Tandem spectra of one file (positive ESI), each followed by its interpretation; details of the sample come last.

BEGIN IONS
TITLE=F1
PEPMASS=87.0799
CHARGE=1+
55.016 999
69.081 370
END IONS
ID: Ion formula probably C5H11O+. This scan alone may not settle the call. Some main peaks are unassigned, so the spectrum may be mixed. It comes off at 839 s.

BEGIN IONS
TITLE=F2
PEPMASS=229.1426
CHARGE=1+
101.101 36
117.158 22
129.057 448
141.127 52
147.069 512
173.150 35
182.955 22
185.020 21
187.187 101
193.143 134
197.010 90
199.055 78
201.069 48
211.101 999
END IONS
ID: Composition C12H21O4+; not identified further. This scan alone may not settle the call. Some main peaks are unassigned, so the spectrum may be mixed. It comes off at 839 s.

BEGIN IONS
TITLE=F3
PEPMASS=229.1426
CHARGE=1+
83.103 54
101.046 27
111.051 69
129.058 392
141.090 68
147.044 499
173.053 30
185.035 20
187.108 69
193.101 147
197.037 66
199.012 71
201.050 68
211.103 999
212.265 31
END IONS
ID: Ion formula probably C12H21O4+. This scan alone may not settle the call. Some main peaks are unassigned, so the spectrum may be mixed. It comes off at 838 s.

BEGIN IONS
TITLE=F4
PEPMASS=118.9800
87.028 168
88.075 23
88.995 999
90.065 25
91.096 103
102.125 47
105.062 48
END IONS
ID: Reads as inorganic or metal-containing ion. This scan alone may not settle the call. (p = 0.78). It comes off at 838 s.

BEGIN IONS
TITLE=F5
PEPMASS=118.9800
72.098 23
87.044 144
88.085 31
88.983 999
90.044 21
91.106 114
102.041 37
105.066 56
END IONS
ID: Reads as inorganic or metal-containing ion. This scan alone may not settle the call. (p = 0.78). It comes off at 840 s.

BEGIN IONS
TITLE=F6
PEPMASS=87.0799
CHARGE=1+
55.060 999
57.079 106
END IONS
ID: Composition C5H11O+; not identified further. This scan alone may not settle the call. Some main peaks are unassigned, so the spectrum may be mixed. It comes off at 840 s.

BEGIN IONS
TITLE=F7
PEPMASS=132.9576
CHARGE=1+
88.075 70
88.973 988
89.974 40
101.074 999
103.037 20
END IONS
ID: Reads as inorganic or metal-containing ion. This scan alone may not settle the call. (p = 0.69). It comes off at 839 s.

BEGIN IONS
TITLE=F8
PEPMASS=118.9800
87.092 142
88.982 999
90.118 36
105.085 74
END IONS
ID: Reads as inorganic or metal-containing ion. This scan alone may not settle the call. (p = 0.78). It comes off at 839 s.

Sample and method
Source: Homo sapiens
Mass spectrometer: LTQ Orbitrap Velos (Thermo Scientific)
Preparation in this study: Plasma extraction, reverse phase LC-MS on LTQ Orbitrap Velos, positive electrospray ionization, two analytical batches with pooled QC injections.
Material: maternal plasma
Title: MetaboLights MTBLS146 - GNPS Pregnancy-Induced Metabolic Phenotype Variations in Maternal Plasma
Keywords: Homo sapiens
Accession: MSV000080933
